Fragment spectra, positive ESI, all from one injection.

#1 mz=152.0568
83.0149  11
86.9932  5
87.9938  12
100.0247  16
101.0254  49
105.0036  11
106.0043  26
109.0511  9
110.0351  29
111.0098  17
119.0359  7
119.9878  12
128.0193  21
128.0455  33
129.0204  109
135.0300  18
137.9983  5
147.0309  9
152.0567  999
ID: Composition C5H6N5O+; not identified further. tR 44 s.

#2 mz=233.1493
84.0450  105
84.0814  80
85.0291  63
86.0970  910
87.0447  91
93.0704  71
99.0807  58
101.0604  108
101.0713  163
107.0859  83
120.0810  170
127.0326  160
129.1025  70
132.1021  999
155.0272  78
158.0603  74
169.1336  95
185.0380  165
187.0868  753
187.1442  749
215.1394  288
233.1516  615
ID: Losses from the precursor: H2O to 215.1394, CH2O2 to 187.1442. Low-mass fragments fit 169.1336 C9H17N2O+, 132.1021 C6H14NO2+, 129.1025 C6H13N2O+, 101.0713 C4H9N2O+, 99.0807 C6H11O+, 87.0447 C4H7O2+, 86.0970 C5H12N+. Formula: undetermined. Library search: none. tR 87 s.

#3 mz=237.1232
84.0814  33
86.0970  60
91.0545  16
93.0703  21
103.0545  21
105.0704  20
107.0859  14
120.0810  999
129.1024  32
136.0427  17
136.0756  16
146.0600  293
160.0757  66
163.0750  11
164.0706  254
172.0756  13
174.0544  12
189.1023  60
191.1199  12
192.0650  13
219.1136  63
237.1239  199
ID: Likely formula C12H16N2O3 ([M+H]+, ion C12H17N2O3+). This scan alone may not settle the call. Confidence 0.78. tR 87 s.
Assigned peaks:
- 86.0970 C5H12N+ loss of C7H5NO3
- 120.0810 C8H10N+ loss of C4H7NO3
- 146.0600 C9H8NO+ loss of C3H9NO2
- 160.0757 C10H10NO+ loss of C2H7NO2
- 164.0706 C9H10NO2+ loss of C3H7NO
- 189.1023 C11H13N2O+ loss of CH4O2
- 219.1136 C12H15N2O2+ loss of H2O
- 237.1239 C12H17N2O3+ (precursor)

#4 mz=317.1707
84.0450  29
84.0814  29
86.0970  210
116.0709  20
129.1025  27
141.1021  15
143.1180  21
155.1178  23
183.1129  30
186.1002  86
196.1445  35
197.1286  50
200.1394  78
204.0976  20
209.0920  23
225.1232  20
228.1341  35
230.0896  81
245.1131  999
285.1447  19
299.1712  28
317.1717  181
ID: Tentative composition C14H25N2O6+. This scan alone may not settle the call. Confidence 0.69. tR 90 s.
Assigned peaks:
- 86.0970 C5H12N+
- 197.1286 C10H17N2O2+ loss of C4H8O4
- 245.1131 C10H17N2O5+ loss of C4H8O
- 317.1717 C14H25N2O6+ (precursor)

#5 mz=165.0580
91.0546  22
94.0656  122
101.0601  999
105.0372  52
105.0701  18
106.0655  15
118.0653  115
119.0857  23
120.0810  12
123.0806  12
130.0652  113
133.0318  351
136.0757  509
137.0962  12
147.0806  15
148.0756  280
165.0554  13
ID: Tentative composition C6H13O3S+. Confidence 0.66. tR 110 s.
Assigned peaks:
- 101.0601 C5H9O2+ loss of CH4OS
- 105.0372 C4H9OS+ loss of C2H4O2
- 133.0318 C5H9O2S+ loss of CH4O
Ranked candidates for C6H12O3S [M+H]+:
- methyl 4-methylsulfinylbutanoate, COC(=O)CCCS(C)=O: 16%
- not listed: 84%

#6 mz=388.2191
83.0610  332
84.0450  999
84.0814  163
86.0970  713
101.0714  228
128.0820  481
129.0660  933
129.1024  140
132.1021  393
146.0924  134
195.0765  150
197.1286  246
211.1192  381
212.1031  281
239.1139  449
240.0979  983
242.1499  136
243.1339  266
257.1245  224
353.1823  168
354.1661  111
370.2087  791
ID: [M+H]+ of C16H29N5O6; a weak lead is Gln-Gln-Ile, CCC(C)C(NC(=O)C(CCC(N)=O)NC(=O)C(N)CCC(N)=O)C(=O)O or something close to it. Confidence 0.51. tR 132 s.
Assigned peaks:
- 83.0610 C4H7N2+
- 84.0450 C4H6NO+
- 84.0814 C5H10N+
- 86.0970 C5H12N+
- 101.0714 C4H9N2O+
- 128.0820 C5H10N3O+
- 129.0660 C5H9N2O2+
- 129.1024 C6H13N2O+
- 132.1021 C6H14NO2+
- 146.0924 C5H12N3O2+
- 195.0765 C9H11N2O3+ loss of C7H19N3O3
- 197.1286 C10H17N2O2+ loss of C6H13N3O4
- 211.1192 C9H15N4O2+ loss of C7H15NO4
- 212.1031 C9H14N3O3+ loss of C7H16N2O3
- 239.1139 C10H15N4O3+ loss of C6H15NO3
- 240.0979 C10H14N3O4+ loss of C6H16N2O2
- 242.1499 C11H20N3O3+ loss of C5H10N2O3
- 243.1339 C11H19N2O4+ loss of C5H11N3O2
- 257.1245 C10H17N4O4+ loss of C6H13NO2
- 353.1823 C16H25N4O5+ loss of H2O + NH3
- 370.2087 C16H28N5O5+ loss of H2O
Ranked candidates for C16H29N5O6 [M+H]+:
- Gln-Gln-Leu, CC(C)CC(NC(=O)C(CCC(N)=O)NC(=O)C(N)CCC(N)=O)C(=O)O: 28%
- Gln-Gln-Ile, CCC(C)C(NC(=O)C(CCC(N)=O)NC(=O)C(N)CCC(N)=O)C(=O)O: 15%
- not listed: 57%

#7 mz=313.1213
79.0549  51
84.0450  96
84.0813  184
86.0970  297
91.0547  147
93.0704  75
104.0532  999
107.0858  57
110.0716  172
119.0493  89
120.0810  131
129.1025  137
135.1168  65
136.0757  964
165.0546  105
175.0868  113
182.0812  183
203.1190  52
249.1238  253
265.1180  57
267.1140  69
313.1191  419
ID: [M+H]+ of C14H20N2O4S; a weak lead is Tyr-Met, CSCCC(NC(=O)C(N)Cc1ccc(O)cc1)C(=O)O or something close to it. Class: Carboxylic acids and derivatives. Confidence 0.58. tR 147 s.
Assigned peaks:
- 79.0549 C6H7+
- 84.0450 C4H6NO+
- 84.0813 C5H10N+
- 86.0970 C5H12N+
- 91.0547 C7H7+
- 93.0704 C7H9+
- 104.0532 C4H10NS+
- 107.0858 C8H11+
- 119.0493 C8H7O+ loss of C6H14N2O3S
- 120.0810 C8H10N+ loss of C6H11NO4S
- 129.1025 C6H13N2O+ loss of C8H8O3S
- 135.1168 C10H15+ loss of C4H6N2O4S
- 136.0757 C8H10NO+ loss of C6H11NO3S
- 165.0546 C9H9O3+ loss of C5H12N2OS
- 175.0868 C10H11N2O+ loss of C4H10O3S
- 182.0812 C9H12NO3+ loss of C5H9NOS
- 203.1190 C12H15N2O+ loss of C2H6O3S
- 249.1238 C13H17N2O3+ loss of CH4OS
- 265.1180 C13H17N2O4+ loss of CH4S
- 313.1191 C14H21N2O4S+ (precursor)
Ranked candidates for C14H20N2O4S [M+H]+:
- Tyr-Met, CSCCC(NC(=O)C(N)Cc1ccc(O)cc1)C(=O)O: 58%
- Methionyl-tyrosine, CSCCC(N)C(=O)NC(Cc1ccc(O)cc1)C(=O)O: 5%
- not listed: 37%

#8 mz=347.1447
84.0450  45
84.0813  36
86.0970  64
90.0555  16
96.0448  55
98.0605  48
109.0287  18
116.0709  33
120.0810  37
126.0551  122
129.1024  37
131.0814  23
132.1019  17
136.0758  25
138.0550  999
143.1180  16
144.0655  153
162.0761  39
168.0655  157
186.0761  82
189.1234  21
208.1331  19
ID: Tentatively (NAM)-A, CC(=O)NC1C(O)OC(CO)C(O)C1OC(C)C(=O)NC(C)C(=O)O (C14H24N2O9, [M+H-H2O]+). Confidence 0.51. tR 148 s.
Assigned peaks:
- 84.0450 C4H6NO+
- 86.0970 C5H12N+
- 96.0448 C5H6NO+
- 98.0605 C5H8NO+
- 126.0551 C6H8NO2+
- 138.0550 C7H8NO2+
- 144.0655 C6H10NO3+
- 168.0655 C8H10NO3+ loss of C6H13NO5
- 186.0761 C8H12NO4+ loss of C6H11NO4
Ranked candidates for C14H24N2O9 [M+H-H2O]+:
- (NAM)-A, CC(=O)NC1C(O)OC(CO)C(O)C1OC(C)C(=O)NC(C)C(=O)O: 51%
- not listed: 49%

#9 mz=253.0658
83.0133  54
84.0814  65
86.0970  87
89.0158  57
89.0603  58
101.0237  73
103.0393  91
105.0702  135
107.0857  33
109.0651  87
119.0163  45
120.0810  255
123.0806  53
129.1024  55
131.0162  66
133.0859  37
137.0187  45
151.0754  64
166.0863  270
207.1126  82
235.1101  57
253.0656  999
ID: Low-mass fragments fit 123.0806 C8H11O+, 120.0810 C8H10N+, 109.0651 C7H9O+, 107.0857 C8H11+, 105.0702 C8H9+, 101.0237 C4H5O3+, 83.0133 C4H3O2+. Formula: undetermined. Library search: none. tR 148 s.

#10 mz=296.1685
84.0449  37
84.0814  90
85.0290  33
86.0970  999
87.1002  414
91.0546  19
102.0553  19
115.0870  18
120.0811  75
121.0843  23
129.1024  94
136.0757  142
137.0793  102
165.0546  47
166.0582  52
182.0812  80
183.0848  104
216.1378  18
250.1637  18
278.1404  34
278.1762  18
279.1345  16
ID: [M+H]+ of C15H22N2O4; a weak lead is H-Leu-Tyr-OH, CC(C)CC(N)C(=O)NC(Cc1ccc(O)cc1)C(=O)O or something close to it. Class: Carboxylic acids and derivatives. The selected precursor is its M+1 isotope peak. Confidence 0.53. tR 165 s.

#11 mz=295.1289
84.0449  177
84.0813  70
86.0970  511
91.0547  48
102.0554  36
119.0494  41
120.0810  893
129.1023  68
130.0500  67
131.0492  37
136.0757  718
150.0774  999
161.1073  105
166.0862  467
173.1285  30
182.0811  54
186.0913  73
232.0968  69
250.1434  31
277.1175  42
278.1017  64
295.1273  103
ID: [M+H]+ of C14H18N2O5, probably Glutamylphenylalanine, NC(CCC(=O)NC(Cc1ccccc1)C(=O)O)C(=O)O. Confidence 0.76. tR 177 s.
Assigned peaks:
- 84.0449 C4H6NO+
- 84.0813 C5H10N+
- 86.0970 C5H12N+
- 91.0547 C7H7+ benzyl/tropylium
- 119.0494 C8H7O+ loss of C6H12N2O4
- 120.0810 C8H10N+ phenylalanine immonium
- 129.1023 C6H13N2O+ loss of C8H6O4
- 130.0500 C5H8NO3+ (piece *C(=O)CCC(N)C(=O)O)
- 136.0757 C8H10NO+ loss of C6H9NO4
- 161.1073 C10H13N2+ loss of C4H6O5
- 166.0862 C9H12NO2+ (piece *NC(Cc1ccccc1)C(=O)O)
- 182.0811 C9H12NO3+ loss of C5H7NO2
- 186.0913 C12H12NO+ loss of C2H7NO4
- 232.0968 C13H14NO3+ loss of CH5NO2
- 277.1175 C14H17N2O4+ loss of H2O
- 278.1017 C14H16NO5+ loss of NH3
- 295.1273 C14H19N2O5+ (precursor)
Ranked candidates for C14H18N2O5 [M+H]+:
- Glutamylphenylalanine, NC(CCC(=O)NC(Cc1ccccc1)C(=O)O)C(=O)O: 76%
- not listed: 24%

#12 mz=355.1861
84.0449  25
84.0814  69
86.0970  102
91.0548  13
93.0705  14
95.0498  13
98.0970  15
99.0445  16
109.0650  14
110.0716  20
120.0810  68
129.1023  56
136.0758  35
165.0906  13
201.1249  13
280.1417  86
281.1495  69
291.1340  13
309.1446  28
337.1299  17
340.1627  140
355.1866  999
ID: Losses from the precursor: C2H6O to 309.1446. Formula candidates: C17H27N2O6+ (83% of fragment height). Top candidate: [M+H]+ of C17H26N2O6. If C17H27N2O6+: assigned ions: 309.1446 C15H21N2O5+, 291.1340 C15H19N2O4+, 281.1495 C14H21N2O4+, 165.0906 C10H13O2+, 136.0758 C8H10NO+, 129.1023 C6H13N2O+, 120.0810 C8H10N+, 109.0650 C7H9O+, 99.0445 C5H7O2+, 98.0970 C6H12N+, 95.0498 C6H7O+, 93.0705 C7H9+, 91.0548 C7H7+, 86.0970 C5H12N+, 84.0814 C5H10N+, 84.0449 C4H6NO+. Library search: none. tR 216 s.

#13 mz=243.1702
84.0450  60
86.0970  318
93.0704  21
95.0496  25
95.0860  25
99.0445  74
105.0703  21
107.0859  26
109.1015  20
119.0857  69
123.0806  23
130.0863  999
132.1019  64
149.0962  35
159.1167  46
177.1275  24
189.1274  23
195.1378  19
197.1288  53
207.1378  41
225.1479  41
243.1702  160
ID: Likely formula C12H22N2O3 ([M+H]+, ion C12H23N2O3+). Class: Carboxylic acids and derivatives. Confidence 0.89. tR 220 s.
Assigned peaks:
- 84.0450 C4H6NO+ loss of C8H17NO2
- 86.0970 C5H12N+ loss of C7H11NO3
- 99.0445 C5H7O2+ loss of C7H16N2O
- 119.0857 C9H11+ loss of C3H12N2O3
- 130.0863 C6H12NO2+ loss of C6H11NO
- 132.1019 C6H14NO2+ loss of C6H9NO
- 197.1288 C10H17N2O2+ loss of C2H6O
- 243.1702 C12H23N2O3+ (precursor)

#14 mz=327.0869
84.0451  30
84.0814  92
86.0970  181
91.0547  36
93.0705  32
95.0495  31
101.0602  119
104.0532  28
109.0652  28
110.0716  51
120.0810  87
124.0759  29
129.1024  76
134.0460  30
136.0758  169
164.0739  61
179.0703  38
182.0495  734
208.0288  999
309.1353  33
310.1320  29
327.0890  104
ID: Tentatively CSc1nc(NC(=O)NC(C(=O)O)C(C)O)c2[nH]cnc2n1 (C11H14N6O4S, [M+H]+). Confidence 0.52. tR 221 s.
Assigned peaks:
- 84.0814 C5H10N+
- 86.0970 C5H12N+
- 101.0602 C5H9O2+
- 110.0716 C5H8N3+
- 120.0810 C8H10N+
- 136.0758 C8H10NO+ loss of C3H5N5O3S
- 182.0495 C6H8N5S+ loss of C5H7NO4
- 208.0288 C7H6N5OS+ loss of C4H9NO3
- 327.0890 C11H15N6O4S+ (precursor)
Ranked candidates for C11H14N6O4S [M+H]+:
- CSc1nc(NC(=O)NC(C(=O)O)C(C)O)c2[nH]cnc2n1: 52%
- not listed: 48%

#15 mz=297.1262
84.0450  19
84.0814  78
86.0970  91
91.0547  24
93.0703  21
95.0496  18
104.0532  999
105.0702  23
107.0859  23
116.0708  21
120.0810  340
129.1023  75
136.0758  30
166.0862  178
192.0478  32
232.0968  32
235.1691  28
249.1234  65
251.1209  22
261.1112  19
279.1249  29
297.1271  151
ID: [M+H]+ of C14H20N2O3S; a weak lead is H-Met-Phe-OH, CSCCC(N)C(=O)NC(Cc1ccccc1)C(=O)O or something close to it. Class: Carboxylic acids and derivatives. Confidence 0.69. tR 223 s.
Assigned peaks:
- 84.0814 C5H10N+
- 86.0970 C5H12N+
- 104.0532 C4H10NS+ loss of C10H11NO3
- 120.0810 C8H10N+ loss of C6H11NO3S
- 129.1023 C6H13N2O+ loss of C8H8O2S
- 166.0862 C9H12NO2+ loss of C5H9NOS
- 249.1234 C13H17N2O3+ loss of CH4S
- 297.1271 C14H21N2O3S+ (precursor)
Ranked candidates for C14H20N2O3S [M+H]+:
- H-Met-Phe-OH, CSCCC(N)C(=O)NC(Cc1ccccc1)C(=O)O: 69%
- not listed: 31%

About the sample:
Source given for the study: environmental samples
Mass spectrometer: Q Exactive
Run details: extract: PPL solid-phase extraction; material: seawater dissolved organic matter
Title: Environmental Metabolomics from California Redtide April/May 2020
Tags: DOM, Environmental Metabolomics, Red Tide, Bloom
